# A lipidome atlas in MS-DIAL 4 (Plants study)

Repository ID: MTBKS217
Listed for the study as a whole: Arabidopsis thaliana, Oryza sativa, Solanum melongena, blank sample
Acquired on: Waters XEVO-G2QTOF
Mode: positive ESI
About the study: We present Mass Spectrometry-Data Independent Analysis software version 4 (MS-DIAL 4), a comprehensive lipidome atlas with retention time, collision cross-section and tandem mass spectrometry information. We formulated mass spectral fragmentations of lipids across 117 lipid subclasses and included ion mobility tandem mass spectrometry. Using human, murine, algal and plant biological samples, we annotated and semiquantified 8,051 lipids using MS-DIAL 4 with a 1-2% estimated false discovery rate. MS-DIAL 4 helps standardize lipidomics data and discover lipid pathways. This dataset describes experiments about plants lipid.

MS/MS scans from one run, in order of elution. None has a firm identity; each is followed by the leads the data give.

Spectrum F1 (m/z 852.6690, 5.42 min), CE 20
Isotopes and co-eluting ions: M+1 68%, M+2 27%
109.1009 <12> [C8H13+] 123.1151 <8>
147.1201 <9> 175.1464 <10>
184.0598 <13> 184.0780 <14>
217.1936 <8> 255.2083 <17>
297.2575 <21> [C22H33+] 395.3664 <100> [C29H47+]
396.3549 <9> 396.3773 <32> [C29H48+•]
692.6609 <35> 850.6952 <8>
ID: Likely formula C53H86O7 ([M+NH4]+, ion C53H90NO7+). Class: Steroids and steroid derivatives.
Structure candidates for C53H86O7 [M+NH4]+, most likely first: CCC=CCC=CCC=CCC=CCCCCC(=O)OCC1OC(OC2CCC3(C)C(=CCC4C3CCC3(C)C(C(C)CCC(CC)C(C)C)CCC43)C2)C(O)C(O)C1O, p=0.19; 18:3-Glc-Stigmasterol, CCC=CCC=CCC=CCCCCCCCC(=O)OCC1OC(OC2CCC3(C)C(=CCC4C3CCC3(C)C(C(C)C=CC(CC)C(C)C)CCC43)C2)C(O)C(O)C1O, p=0.10; C=C(C)C(C=CC(C)C1CCC2C3CC=C4CC(OC5OC(COC(=O)CCCCCCCC=CCC=CCCCCC)C(O)C(O)C5O)CCC4(C)C3CCC12C)CC, p=0.06; none of these, p=0.65

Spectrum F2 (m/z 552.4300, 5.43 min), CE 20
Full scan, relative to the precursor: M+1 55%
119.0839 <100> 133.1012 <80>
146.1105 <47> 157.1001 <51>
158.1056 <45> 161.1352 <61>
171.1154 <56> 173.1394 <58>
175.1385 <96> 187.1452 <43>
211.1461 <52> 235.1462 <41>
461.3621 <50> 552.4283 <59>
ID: Low-mass fragments fit 173.1394 C7H17N4O+, 133.1012 C10H13+.

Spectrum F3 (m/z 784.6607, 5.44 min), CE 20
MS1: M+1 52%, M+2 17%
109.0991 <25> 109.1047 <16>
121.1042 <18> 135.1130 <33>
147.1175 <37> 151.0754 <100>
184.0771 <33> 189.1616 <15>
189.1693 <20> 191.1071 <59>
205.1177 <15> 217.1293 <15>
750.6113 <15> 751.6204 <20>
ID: Low-mass fragments fit 147.1175 C11H15+.

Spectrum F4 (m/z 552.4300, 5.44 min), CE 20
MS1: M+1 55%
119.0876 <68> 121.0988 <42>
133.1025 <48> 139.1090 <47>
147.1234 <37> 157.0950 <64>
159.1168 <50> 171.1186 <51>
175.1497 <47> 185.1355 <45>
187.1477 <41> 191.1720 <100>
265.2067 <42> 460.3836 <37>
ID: Low-mass fragments fit 171.1186 C13H15+, 133.1025 C10H13+.

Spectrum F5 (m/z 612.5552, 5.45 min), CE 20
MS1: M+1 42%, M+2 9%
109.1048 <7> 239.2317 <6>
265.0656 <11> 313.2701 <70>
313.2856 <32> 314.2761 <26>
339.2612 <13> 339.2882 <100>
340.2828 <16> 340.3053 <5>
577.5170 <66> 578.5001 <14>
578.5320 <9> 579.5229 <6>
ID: Composition C37H74NO5+; not identified further. This scan alone may not settle the call.

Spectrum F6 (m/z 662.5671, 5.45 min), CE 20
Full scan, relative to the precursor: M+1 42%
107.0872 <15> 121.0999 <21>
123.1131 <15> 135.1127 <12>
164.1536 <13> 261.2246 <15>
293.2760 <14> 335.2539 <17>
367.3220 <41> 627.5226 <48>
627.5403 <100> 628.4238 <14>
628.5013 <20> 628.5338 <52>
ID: Tentative composition C41H76NO5+.

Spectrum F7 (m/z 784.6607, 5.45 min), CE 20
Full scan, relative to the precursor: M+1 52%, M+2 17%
109.1034 <35> 123.1180 <22> [C9H15+]
135.1189 <16> 147.1180 <15> [C11H15+]
149.1328 <16> [C11H17+] 151.0768 <100> [C9H11O2+]
161.1330 <20> [C12H17+] 163.1486 <21> [C12H19+]
173.1334 <19> [C13H17+] 184.0736 <21>
191.1063 <47> [C12H15O2+] 191.1790 <16> [C14H23+]
205.1270 <15> 749.6229 <28> [C53H81O2+ (H2O + NH3 lost)]
ID: Likely formula C53H82O3 ([M+NH4]+, ion C53H86NO3+).

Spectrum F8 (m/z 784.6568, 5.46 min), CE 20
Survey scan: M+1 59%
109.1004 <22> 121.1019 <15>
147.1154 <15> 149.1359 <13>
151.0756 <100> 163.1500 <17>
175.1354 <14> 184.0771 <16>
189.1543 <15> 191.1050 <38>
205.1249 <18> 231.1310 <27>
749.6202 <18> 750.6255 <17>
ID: Precursor loses H2O + NH3 to 749.6202.

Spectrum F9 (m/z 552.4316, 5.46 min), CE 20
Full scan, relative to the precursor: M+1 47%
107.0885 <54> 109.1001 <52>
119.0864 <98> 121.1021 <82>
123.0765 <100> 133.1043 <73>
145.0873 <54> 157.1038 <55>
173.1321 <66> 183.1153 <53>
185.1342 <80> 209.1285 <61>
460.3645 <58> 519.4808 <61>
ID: Low-mass fragments fit 145.0873 C7H13O3+, 119.0864 C9H11+.

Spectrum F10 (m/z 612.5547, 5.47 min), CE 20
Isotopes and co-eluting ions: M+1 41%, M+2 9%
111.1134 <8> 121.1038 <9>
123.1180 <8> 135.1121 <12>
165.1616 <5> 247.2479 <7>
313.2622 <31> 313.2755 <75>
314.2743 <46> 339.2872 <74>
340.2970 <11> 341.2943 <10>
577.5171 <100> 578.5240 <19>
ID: Composition C37H74NO5+; not identified further. This scan alone may not settle the call.

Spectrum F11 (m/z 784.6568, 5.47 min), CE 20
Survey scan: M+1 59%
109.1043 <18> 121.1016 <17>
123.1176 <14> [C9H15+] 135.1183 <17>
149.1323 <20> [C11H17+] 151.0761 <100> [C9H11O2+]
161.1342 <12> [C12H17+] 177.1633 <12> [C13H21+]
184.0735 <20> 189.1665 <13>
191.1079 <56> [C12H15O2+] 205.1230 <43> [C13H17O2+]
749.6121 <22> 750.6247 <17> [C52H80NO2+ (CH6O lost)]
ID: Likely formula C53H82O3 ([M+NH4]+, ion C53H86NO3+).

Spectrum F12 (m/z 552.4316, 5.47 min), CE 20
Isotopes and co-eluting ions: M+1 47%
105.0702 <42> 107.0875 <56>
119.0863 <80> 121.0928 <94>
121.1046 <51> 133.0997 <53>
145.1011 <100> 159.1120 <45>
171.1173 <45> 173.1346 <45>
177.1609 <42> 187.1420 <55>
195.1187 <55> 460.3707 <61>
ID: Low-mass fragments fit 171.1173 C13H15+, 119.0863 C9H11+, 105.0702 C8H9+.

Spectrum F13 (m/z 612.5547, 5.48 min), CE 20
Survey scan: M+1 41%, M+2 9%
121.1060 <7> 123.1184 <5> [C9H15+]
149.0760 <7> 239.2319 <5>
311.2661 <8> 313.2777 <100> [C22H35N+•]
314.2734 <17> 339.2916 <80> [C21H39O3+]
340.2918 <18> 577.3996 <15>
577.5017 <26> 577.5323 <29>
578.5280 <35> 579.5192 <6>
ID: Composition C37H74NO5+; not identified further. Class: Glycerolipids. This scan alone may not settle the call.

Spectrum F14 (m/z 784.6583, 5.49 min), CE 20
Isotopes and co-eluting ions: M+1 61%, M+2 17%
109.1025 <16> [C8H13+] 121.1018 <12>
123.1199 <12> 135.1173 <14>
137.1331 <10> [C10H17+] 147.1158 <13>
149.1320 <21> [C11H17+] 151.0755 <100> [C9H11O2+]
165.0904 <11> 175.1485 <11> [C13H19+]
184.0723 <12> 191.1072 <68> [C12H15O2+]
205.1207 <26> 749.6181 <24>
ID: Likely formula C53H82O3 ([M+NH4]+, ion C53H86NO3+). This scan alone may not settle the call.

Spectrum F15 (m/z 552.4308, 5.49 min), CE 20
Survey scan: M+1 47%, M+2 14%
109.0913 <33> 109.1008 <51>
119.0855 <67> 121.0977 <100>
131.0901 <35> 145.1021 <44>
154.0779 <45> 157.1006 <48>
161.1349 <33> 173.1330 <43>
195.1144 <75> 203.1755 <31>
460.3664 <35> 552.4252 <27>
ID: Low-mass fragments fit 173.1330 C13H17+, 145.1021 C11H13+, 119.0855 C9H11+.

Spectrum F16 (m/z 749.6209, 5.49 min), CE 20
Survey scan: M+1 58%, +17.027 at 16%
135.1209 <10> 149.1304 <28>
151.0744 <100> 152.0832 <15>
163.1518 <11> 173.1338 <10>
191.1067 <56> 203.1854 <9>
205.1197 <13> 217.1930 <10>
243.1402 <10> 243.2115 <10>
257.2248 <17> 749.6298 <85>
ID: Tentative composition C53H81O2+. This scan alone may not settle the call.

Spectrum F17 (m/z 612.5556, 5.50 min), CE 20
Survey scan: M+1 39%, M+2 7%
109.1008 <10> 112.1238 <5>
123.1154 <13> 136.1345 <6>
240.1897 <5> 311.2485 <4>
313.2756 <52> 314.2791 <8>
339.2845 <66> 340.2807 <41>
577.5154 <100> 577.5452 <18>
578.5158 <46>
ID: Composition C37H74NO5+; not identified further. This scan alone may not settle the call.

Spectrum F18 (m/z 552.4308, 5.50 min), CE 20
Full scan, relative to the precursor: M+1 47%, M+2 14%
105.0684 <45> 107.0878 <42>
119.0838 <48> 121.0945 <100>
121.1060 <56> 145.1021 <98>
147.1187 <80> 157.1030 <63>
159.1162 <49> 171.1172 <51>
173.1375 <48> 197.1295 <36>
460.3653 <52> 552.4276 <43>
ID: Low-mass fragments fit 171.1172 C13H15+, 157.1030 C12H13+, 145.1021 C11H13+.

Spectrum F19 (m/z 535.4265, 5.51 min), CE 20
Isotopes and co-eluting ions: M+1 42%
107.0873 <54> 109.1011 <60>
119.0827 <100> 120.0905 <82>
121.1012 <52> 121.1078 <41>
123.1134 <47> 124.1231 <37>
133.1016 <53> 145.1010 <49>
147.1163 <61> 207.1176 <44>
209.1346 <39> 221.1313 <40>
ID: Low-mass fragments fit 133.1016 C10H13+, 109.1011 C8H13+.

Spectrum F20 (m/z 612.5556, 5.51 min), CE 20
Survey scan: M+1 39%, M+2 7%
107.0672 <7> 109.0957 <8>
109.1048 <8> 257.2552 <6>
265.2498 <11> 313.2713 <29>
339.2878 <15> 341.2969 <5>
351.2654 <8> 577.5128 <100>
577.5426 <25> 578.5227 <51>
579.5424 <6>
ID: Composition C37H74NO5+; not identified further. This scan alone may not settle the call.

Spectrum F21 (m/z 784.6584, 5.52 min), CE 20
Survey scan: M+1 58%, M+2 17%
109.1002 <18> 121.1026 <17>
135.1176 <15> 149.1319 <23>
151.0749 <100> [C9H11O2+] 163.1465 <21>
177.1635 <14> [C13H21+] 191.1068 <62> [C12H15O2+]
203.1805 <15> [C15H23+] 205.1180 <24>
205.1282 <17> 749.6135 <29>
749.6468 <17> [C53H83NO+•] 750.6105 <17>
ID: Likely formula C53H82O3 ([M+NH4]+, ion C53H86NO3+).

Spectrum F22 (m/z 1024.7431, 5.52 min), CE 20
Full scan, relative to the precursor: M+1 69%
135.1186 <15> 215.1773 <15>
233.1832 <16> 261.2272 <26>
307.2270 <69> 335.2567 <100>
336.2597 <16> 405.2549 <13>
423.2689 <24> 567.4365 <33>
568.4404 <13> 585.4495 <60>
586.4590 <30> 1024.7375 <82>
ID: Unknown.

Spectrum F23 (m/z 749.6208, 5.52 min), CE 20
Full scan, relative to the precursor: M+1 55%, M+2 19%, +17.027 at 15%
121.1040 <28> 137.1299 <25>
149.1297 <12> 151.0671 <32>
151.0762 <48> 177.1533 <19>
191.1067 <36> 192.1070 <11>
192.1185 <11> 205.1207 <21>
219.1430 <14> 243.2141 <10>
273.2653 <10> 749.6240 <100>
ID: Tentative composition C53H81O2+. This scan alone may not settle the call.

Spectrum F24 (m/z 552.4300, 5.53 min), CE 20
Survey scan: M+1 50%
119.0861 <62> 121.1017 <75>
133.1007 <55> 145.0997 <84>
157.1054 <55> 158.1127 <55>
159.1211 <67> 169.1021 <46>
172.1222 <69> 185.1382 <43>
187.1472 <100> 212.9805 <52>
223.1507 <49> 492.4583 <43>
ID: Low-mass fragments fit 169.1021 C13H13+, 119.0861 C9H11+.

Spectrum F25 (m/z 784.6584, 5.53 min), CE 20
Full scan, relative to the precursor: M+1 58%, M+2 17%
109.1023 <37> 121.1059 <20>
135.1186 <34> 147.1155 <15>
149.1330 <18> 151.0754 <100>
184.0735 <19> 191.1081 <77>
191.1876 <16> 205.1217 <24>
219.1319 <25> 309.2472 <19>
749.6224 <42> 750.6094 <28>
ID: Precursor loses H2O + NH3 to 749.6224. Low-mass fragments fit 149.1330 C11H17+, 109.1023 C8H13+.

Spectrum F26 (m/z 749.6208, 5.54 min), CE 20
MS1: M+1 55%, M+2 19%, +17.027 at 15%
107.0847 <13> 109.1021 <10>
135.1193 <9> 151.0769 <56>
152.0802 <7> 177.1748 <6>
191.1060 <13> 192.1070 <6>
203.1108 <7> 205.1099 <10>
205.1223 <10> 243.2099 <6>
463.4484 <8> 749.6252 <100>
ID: Tentative composition C53H81O2+. This scan alone may not settle the call.

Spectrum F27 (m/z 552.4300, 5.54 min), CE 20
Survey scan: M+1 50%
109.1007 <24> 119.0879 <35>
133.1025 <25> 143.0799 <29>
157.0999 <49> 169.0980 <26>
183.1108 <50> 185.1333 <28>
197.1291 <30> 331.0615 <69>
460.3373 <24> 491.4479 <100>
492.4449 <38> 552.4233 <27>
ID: Low-mass fragments fit 133.1025 C10H13+.

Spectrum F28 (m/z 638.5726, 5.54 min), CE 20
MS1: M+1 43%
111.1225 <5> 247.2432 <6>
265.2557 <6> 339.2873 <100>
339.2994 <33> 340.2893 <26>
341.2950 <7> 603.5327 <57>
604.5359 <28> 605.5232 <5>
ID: Composition C39H76NO5+; not identified further. This scan alone may not settle the call.

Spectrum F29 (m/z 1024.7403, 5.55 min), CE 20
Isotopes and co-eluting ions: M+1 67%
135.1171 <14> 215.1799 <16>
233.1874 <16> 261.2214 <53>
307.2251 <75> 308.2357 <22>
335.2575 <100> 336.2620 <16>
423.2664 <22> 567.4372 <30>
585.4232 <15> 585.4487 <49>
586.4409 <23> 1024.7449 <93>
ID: No annotation.
